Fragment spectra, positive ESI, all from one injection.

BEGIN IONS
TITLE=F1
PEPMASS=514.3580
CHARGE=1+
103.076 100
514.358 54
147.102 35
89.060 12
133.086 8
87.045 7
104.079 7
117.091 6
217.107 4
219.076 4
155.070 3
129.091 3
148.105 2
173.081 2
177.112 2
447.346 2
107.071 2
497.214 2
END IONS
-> Fragments with one fitting formula: 89.060 C4H9O2+, 87.045 C4H7O2+. Ranked ion formulas (unconfirmed): C24H52NO10+ (84% of fragment height). Eluted at 3.8 min.

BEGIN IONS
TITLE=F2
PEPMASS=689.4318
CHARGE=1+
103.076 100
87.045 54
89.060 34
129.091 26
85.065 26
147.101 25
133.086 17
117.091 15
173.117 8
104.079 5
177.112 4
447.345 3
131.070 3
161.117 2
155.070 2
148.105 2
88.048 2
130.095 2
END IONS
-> Ion formula probably C32H65O15+. (p = 0.86). Eluted at 3.7 min.

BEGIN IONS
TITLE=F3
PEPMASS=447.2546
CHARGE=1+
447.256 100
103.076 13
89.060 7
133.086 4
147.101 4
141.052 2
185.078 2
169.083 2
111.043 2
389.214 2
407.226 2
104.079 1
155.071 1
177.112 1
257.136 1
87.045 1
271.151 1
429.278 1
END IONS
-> Ion C20H40NaO9+, likely [M+Na]+ of C20H40O9; structure open. (p = 0.78). Eluted at 3.8 min.

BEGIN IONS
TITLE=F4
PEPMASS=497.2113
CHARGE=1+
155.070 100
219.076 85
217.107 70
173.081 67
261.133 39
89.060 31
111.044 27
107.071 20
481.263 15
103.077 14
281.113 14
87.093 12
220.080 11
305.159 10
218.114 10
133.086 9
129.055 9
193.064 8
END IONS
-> Reads as magnesium adduct ion (MgC17H37N4O9S+). (p = 0.82). Eluted at 3.8 min.

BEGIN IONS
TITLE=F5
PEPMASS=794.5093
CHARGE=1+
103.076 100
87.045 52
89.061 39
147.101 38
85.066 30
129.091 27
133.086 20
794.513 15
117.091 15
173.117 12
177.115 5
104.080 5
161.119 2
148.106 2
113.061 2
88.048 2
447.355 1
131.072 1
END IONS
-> Ion formula probably C36H76NO17+. (p = 0.78). Eluted at 3.9 min.
Possible structures for C36H72O17 [M+NH4]+ (probability): C=CCOCCOCCOCCOCCOCCOCCOCCOCCOCCOCCOCCOCCOCCOCCOCCOCCOC 0.39; C=COCCCOCCOCCOCCOCCOCCOCCOCCOCCOCCOCCOCCOCCOCCOCCOCCOC 0.06; something else 0.55

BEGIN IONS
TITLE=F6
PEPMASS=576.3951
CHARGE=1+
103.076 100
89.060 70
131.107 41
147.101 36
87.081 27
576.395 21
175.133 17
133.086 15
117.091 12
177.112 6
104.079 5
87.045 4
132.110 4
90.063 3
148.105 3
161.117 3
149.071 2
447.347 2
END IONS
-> Ion C26H58NO12+, likely [M+NH4]+ of C26H54O12; structure open. Class: Organooxygen compounds. (p = 0.72). Eluted at 3.7 min.
Possible structures for C26H54O12 [M+NH4]+ (probability): COCCOCCOCCOCCOCCOCCOCCOCCOCCOCCOCCOC(C)C 0.28; CCCOCCOCCOCCOCCOCCOCCOCCOCCOCCOCCOCCOC 0.10; CCOCCOCCOCCOCCOCCOCCOCCOCCOCCOCCOCCOCC 0.03; something else 0.59

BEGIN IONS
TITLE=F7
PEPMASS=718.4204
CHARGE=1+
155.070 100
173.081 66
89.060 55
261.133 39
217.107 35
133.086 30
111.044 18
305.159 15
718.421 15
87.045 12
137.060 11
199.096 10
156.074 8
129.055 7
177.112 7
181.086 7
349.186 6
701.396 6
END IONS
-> Ion C32H64NO16+, likely [M+NH4]+ of C32H60O16; structure open. (p = 0.85). Eluted at 3.8 min.

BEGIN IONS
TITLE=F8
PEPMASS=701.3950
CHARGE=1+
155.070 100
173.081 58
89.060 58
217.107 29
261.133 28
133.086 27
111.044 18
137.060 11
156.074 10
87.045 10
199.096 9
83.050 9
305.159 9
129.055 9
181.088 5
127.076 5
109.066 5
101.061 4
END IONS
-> Ion C32H61O16+, likely [M+H]+ of C32H60O16; structure open. (p = 0.85). Eluted at 3.8 min.
Possible structures for C32H60O16 [M+H]+ (probability): CC(C)(C)OC(=O)COCCOCCOCCOCCOCCOCCOCCOCCOCCOCCOC(=O)CCCCC(=O)O 0.07; C=COCCOCCOCCOCCOCCOCCOCCOCCOCCOCCOCCOCCOC(=O)CCCCC(=O)O 0.04; something else 0.89

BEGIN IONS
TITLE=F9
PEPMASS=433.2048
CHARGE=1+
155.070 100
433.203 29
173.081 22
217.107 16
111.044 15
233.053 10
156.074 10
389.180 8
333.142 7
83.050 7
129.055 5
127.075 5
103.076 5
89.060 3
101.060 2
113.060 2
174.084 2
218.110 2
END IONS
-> [M+H]+ of C20H32O10; best candidate, uncertain: 1,4,7,14,17,20-hexaoxacyclohexacosane-8,13,21,26-tetrone, O=C1CCCCC(=O)OCCOCCOC(=O)CCCCC(=O)OCCOCCO1. Class: Carboxylic acids and derivatives. (p = 0.66). Eluted at 3.8 min.
Possible structures for C20H32O10 [M+H]+ (probability): 1,4,7,14,17,20-hexaoxacyclohexacosane-8,13,21,26-tetrone, O=C1CCCCC(=O)OCCOCCOC(=O)CCCCC(=O)OCCOCCO1 0.66; something else 0.34

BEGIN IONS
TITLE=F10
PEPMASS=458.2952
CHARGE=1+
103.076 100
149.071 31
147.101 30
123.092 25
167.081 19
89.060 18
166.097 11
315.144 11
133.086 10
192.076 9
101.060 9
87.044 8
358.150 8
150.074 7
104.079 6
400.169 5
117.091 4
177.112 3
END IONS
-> Fragments with one fitting formula: 123.092 C7H11N2+, 89.060 C4H9O2+, 87.044 C4H7O2+. Commonly read as 89.060 (polyethylene glycol unit), though other structures fit. Eluted at 3.8 min.

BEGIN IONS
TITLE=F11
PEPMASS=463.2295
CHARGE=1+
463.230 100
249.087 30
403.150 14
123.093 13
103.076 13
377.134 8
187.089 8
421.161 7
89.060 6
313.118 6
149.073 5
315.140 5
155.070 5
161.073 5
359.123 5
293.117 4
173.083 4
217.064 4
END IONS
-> Ion formula probably C20H40KO9+. This ion alone may not settle the call. Eluted at 3.8 min.

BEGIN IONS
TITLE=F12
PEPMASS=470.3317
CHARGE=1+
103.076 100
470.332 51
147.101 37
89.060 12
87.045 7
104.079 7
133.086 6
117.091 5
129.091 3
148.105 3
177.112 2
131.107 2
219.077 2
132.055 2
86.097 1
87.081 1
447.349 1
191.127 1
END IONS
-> Ion formula probably C22H48NO9+. This ion alone may not settle the call. (p = 0.70). Eluted at 3.8 min.

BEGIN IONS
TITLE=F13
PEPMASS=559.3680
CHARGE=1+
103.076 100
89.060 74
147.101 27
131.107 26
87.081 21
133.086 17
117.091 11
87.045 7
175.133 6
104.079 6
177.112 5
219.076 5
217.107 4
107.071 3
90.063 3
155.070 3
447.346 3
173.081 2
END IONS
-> Ion formula probably C26H55O12+. (p = 0.60). Eluted at 3.7 min.
Possible structures for C26H54O12 [M+H]+ (probability): COCCOCCOCCOCCOCCOCCOCCOCCOCCOCCOCCOC(C)C 0.24; CCCOCCOCCOCCOCCOCCOCCOCCOCCOCCOCCOCCOC 0.16; something else 0.60

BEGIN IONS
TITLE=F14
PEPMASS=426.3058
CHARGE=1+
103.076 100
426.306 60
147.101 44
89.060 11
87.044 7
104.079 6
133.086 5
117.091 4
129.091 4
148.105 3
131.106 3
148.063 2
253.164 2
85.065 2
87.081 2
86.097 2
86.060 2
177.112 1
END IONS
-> Ion formula probably C20H44NO8+. A better scan would help confirm this. (p = 0.88). Eluted at 3.7 min.

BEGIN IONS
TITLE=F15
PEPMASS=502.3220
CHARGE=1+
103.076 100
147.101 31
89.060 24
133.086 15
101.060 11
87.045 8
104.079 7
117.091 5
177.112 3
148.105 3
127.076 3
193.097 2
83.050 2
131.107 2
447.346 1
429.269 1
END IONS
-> Ion C22H48NO11+, likely [M+NH4]+ of C22H44O11; structure open. (p = 0.87). Eluted at 3.8 min.
Possible structures (probability): COCCOCCOCCOCCOCCOCCOCCOCCOCCOCC1CO1 as [M+NH4]+ 0.07; COCCOCCOCCOCCOCCOCCOCCOCCOCCOCCOCN as [M+H]+ 0.07; COCCOCCOCCOCCOCCOCCOCCOCCOCCOCCC=O as [M+NH4]+ 0.07; COCCOCCOCCOCCOCCOCCOCCOCCOCCOCC(C)=O as [M+NH4]+ 0.04; something else 0.75

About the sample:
Species: Homo sapiens
Mass spectrometer: Q Exactive
Preparation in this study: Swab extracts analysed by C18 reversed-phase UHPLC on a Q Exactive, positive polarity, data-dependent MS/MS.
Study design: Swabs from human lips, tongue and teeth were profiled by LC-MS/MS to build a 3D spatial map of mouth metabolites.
Material: mouth swab
Method: C18 RP-UHPLC, Q Exactive, positive mode
Project: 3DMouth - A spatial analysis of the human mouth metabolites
Tags: Human, Swab, Mouth, Teeth
